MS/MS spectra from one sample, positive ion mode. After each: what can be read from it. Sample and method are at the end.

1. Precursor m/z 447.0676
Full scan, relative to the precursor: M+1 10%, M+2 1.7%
95.0245 5 C4H3N2O+
97.0289 7 C5H5O2+
112.0509 100 C4H6N3O+
324.0596 58 C9H15N3O8P+
Result: [M+H]+ of C11H20N4O11P2; probably Cdp-ethanolamine, NCCOP(=O)(O)OP(=O)(O)OCC1OC(n2ccc(N)nc2=O)C(O)C1O or a near isomer. Elutes at 13.2 min.
Ranked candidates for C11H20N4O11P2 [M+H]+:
- 24% Cdp-ethanolamine, NCCOP(=O)(O)OP(=O)(O)OCC1OC(n2ccc(N)nc2=O)C(O)C1O
- 76% something else

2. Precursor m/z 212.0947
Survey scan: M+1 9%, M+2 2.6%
58.0659 7 C3H8N+
59.0498 1 C3H7O+
72.0814 5 C4H10N+
88.0761 1 C4H10NO+
90.0919 3 C4H12NO+
123.0114 3 C3H7O3S+ (loss of C4H11NO)
168.0691 1 C5H14NO3S+ (loss of C2H4O)
212.0950 100 precursor
Result: Ion formula C7H18NO4S+; adduct and structure open. Elutes at 11.9 min.
Ranked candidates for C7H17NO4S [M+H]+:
- 30% C[N+](C)(CCO)CCCS(=O)(=O)[O-]
- 70% something else

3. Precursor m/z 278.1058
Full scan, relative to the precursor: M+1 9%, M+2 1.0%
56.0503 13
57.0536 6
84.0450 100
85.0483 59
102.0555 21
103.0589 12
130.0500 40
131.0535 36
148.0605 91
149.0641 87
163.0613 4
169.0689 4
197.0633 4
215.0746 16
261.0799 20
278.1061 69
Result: [M+H]+ of C10H16N2O7, probably .gamma.-Glutamyl-L-glutamic Acid, NC(CCC(=O)NC(CCC(=O)O)C(=O)O)C(=O)O. Likely class: Carboxylic acids and derivatives. The selected precursor is its M+1 isotope peak. Elutes at 13.8 min.

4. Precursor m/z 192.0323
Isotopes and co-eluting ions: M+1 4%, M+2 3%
58.9958 29 C2H3S+
86.9906 6 C3H3OS+
88.0400 20 C3H6NO2+
100.0221 21 C4H6NS+ (loss of C2H4O4)
105.0011 8 C3H5O2S+ (loss of C3H5NO2)
146.0271 100 C5H8NO2S+ (loss of CH2O2)
175.0060 4 C6H7O4S+ (loss of NH3)
192.0327 16 precursor
Result: Tentatively 2-methyl-1,3-thiazolidine-2,4-dicarboxylic acid, CC1(C(=O)O)NC(C(=O)O)CS1 (C6H9NO4S, [M+H]+). Likely class: Carboxylic acids and derivatives. Elutes at 12.0 min.
Ranked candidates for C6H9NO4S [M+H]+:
- 61% 2-methyl-1,3-thiazolidine-2,4-dicarboxylic acid, CC1(C(=O)O)NC(C(=O)O)CS1
- 6% 2-(carboxymethyl)-1,3-thiazolidine-4-carboxylic acid, O=C(O)CC1NC(C(=O)O)CS1
- 6% thiomorpholine-3,5-dicarboxylic acid, O=C(O)C1CSCC(C(=O)O)N1
- 5% thiomorpholine-2,5-dicarboxylic acid, O=C(O)C1CSC(C(=O)O)CN1
- 4% 2-methyl-1,3-thiazolidine-2,5-dicarboxylic acid, CC1(C(=O)O)NCC(C(=O)O)S1
- 18% something else

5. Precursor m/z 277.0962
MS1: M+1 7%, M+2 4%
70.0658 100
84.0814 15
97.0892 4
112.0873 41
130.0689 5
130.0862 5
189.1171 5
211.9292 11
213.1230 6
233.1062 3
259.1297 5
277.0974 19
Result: Candidate ion formulas, none certain: C9H17N4O4S+ 0.63; C12H14ClN6+ 0.30. Top candidate: [M+H]+ of C9H16N4O4S. Assuming C9H17N4O4S+: assigned ions: 189.1171 C7H17N4S+, 130.0862 C6H12NO2+, 130.0689 C6H12NS+, 112.0873 C5H10N3+, 84.0814 C5H10N+, 70.0658 C4H8N+. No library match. Elutes at 12.7 min.

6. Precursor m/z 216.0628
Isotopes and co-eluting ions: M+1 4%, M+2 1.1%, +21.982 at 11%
62.0608 100 C2H8NO+
98.9847 19 H4O4P+
150.9973 3
173.0218 15 C3H10O6P+ (loss of C2H5N)
186.9428 4
198.0527 32 C5H13NO5P+ (loss of H2O)
216.0635 18 precursor
Result: [M+H]+ of C5H14NO6P, probably glycerol-3-phosphoethanolamine, NCCOP(=O)(O)OCC(O)CO. Likely class: Glycerophospholipids. Elutes at 12.0 min.
Ranked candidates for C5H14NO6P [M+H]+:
- 87% glycerol-3-phosphoethanolamine, NCCOP(=O)(O)OCC(O)CO
- 13% something else

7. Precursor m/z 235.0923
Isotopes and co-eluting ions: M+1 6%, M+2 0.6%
56.0502 6 C3H6N+
60.0452 35 C2H6NO+
84.0450 46 C4H6NO+
88.0399 12 C3H6NO2+
106.0503 100 C3H8NO3+
130.0502 19 C5H8NO3+
172.0603 9 C7H10NO4+ (loss of CH5NO2)
214.7990 10
214.8247 5
217.0822 12 C8H13N2O5+ (loss of H2O)
218.0659 7 C8H12NO6+ (loss of NH3)
235.0933 18 precursor
Result: [M+H]+ of C8H14N2O6; a weak lead is H-glu-ser-oh, NC(CCC(=O)O)C(=O)NC(CO)C(=O)O or something close to it. Likely class: Carboxylic acids and derivatives. Elutes at 12.6 min.
Ranked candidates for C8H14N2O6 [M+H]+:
- 67% H-glu-ser-oh, NC(CCC(=O)O)C(=O)NC(CO)C(=O)O
- 3% NC(CCC(=O)NC(CO)C(=O)O)C(=O)O
- 30% something else

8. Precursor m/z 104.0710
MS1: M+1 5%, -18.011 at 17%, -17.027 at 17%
69.0342 34 C4H5O+ (loss of H2O + NH3)
86.0607 24 C4H8NO+ (loss of H2O)
87.0447 100 C4H7O2+ (loss of NH3)
104.0711 5 precursor
Result: [M+H]+ of C4H9NO2, probably gamma-Aminobutyric acid, NCCCC(=O)O. Elutes at 12.0 min.
Ranked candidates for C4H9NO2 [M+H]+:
- 75% gamma-Aminobutyric acid, NCCCC(=O)O
- 25% something else

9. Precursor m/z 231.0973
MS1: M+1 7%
70.0658 100 C4H8N+
214.9156 6
231.0978 26 precursor
Result: Ion formula C9H15N2O5+; adduct and structure open. A better scan would help confirm this. Elutes at 12.4 min.

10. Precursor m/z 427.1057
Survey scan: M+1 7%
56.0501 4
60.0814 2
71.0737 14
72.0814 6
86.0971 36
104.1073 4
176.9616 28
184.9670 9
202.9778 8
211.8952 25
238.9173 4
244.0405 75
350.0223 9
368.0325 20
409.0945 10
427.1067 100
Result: Precursor loses C3H9N to 368.0325. Low-mass fragments fit 86.0971 C5H12N+, 72.0814 C4H10N+, 56.0501 C3H6N+. Possible markers: 86.0971 (leucine or isoleucine immonium). Formula: undetermined. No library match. Elutes at 11.8 min.

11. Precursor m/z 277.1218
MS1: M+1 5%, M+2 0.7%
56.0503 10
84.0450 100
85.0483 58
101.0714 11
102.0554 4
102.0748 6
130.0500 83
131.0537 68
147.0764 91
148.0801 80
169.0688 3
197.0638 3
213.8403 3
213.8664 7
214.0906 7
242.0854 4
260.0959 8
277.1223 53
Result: Tentatively gamma-Glutamylglutamine, NC(=O)CCC(NC(=O)CCC(N)C(=O)O)C(=O)O (C10H17N3O6, [M+H]+). Likely class: Carboxylic acids and derivatives. The selected precursor is its M+1 isotope peak. Elutes at 12.2 min.

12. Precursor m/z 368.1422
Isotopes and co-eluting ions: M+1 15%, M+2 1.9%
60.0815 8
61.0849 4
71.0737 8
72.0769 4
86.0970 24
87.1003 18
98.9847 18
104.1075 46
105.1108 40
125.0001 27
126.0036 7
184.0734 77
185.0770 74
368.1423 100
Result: Candidate ion formulas, none certain: C14H23N3NaO7+ 0.54. Top candidate: [M+Na]+ of C14H23N3O7. Assuming C14H23N3NaO7+: assigned ions: 185.0770 C4H13N2O6+, 184.0734 C10H11NNaO+, 104.1075 C5H14NO+, 86.0970 C5H12N+, 60.0815 C3H10N+. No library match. Elutes at 11.8 min.

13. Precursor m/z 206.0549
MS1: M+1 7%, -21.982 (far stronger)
71.0737 6
86.0970 18 C5H12N+
146.9818 100 C2H5NaO4P+ (loss of C3H9N)
206.0553 54 precursor
Result: [M+Na]+ of C5H14NO4P, probably Phosphocholine, C[N+](C)(C)CCOP(=O)([O-])O. Likely class: Organic phosphoric acids and derivatives. Elutes at 11.8 min.
Ranked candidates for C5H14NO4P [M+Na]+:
- 89% Phosphocholine, C[N+](C)(C)CCOP(=O)([O-])O
- 11% something else

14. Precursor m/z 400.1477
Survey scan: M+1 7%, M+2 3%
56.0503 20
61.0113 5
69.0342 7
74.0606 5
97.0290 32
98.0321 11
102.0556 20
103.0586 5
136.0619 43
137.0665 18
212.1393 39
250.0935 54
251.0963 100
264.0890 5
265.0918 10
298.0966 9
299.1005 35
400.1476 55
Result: Ion formula C15H23N6O5S+; adduct and structure open. The selected precursor is its M+1 isotope peak. Elutes at 12.3 min.

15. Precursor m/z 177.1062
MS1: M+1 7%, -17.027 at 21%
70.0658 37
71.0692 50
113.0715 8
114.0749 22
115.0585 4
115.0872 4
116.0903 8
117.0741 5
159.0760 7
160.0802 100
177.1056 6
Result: Precursor loses NH3 to 160.0802. Low-mass fragments fit 70.0658 C4H8N+. Possible markers: 70.0658 (proline immonium). Formula: undetermined. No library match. Elutes at 12.2 min.

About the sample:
Sample origin: Mus musculus
Instrument: Thermo Q Exactive HF hybrid Orbitrap
Study design: Neonatal mice were made hyperglycemic with streptozotocin to model phase I retinopathy of prematurity, and retinas at postnatal day 10 were compared with vehicle-injected controls. The study asks how hyperglycemia changes retinal amino acid and metabolite profiles.
Preparation in this study: Retinas (six pooled per replicate) bead-homogenized, extracted with 80% methanol, dried, reconstituted in water; HILIC (SeQuant ZIC-pHILIC) LC-MS/MS on Q Exactive HF Orbitrap.
Run details: material: Retina; health: normal control; strain: C57BL/6J; time: postnatal day 10; treatment: vehicle (PBS); method: HILIC; SeQuant ZIC-pHILIC (150 x 2.1mm, 5um); extract: 80% methanol
Data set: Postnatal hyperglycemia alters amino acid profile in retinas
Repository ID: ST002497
